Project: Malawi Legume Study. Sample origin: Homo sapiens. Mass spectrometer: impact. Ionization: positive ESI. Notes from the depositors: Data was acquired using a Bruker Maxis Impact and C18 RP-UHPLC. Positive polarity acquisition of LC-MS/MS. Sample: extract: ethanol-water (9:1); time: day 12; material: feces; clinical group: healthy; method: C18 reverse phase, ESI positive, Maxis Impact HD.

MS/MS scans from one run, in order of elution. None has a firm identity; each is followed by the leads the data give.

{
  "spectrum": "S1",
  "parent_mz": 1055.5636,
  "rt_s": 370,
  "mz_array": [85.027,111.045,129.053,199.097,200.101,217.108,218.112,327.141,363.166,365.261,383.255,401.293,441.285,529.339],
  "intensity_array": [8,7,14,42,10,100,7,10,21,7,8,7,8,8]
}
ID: By mass alone: 111.045 C6H7O2+. Formula: undetermined. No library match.

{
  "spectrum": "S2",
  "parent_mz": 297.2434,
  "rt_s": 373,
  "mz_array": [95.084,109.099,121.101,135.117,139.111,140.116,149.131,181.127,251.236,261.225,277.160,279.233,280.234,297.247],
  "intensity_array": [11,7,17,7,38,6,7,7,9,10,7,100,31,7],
  "label": ["","","C9H13+","C10H15+","C9H15O+","","","","C17H31O+ loss of CH2O2","","","C18H31O2+ loss of H2O","",""]
}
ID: Ion formula C18H33O3+; adduct and structure open. A better scan would help confirm this.

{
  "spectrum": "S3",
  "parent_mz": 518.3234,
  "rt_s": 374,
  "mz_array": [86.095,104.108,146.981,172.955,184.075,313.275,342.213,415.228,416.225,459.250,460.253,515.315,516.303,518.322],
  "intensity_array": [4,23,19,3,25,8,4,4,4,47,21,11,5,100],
  "label": ["C5H12N+","","C2H5NaO4P+","","C12H10NO+","C19H37O3+","","","","C21H41NaO7P+ loss of C3H9N","","","","C24H50NNaO7P+ (precursor)"]
}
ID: Probably LPC 16:0, C24H50NO7P, as [M+Na]+.
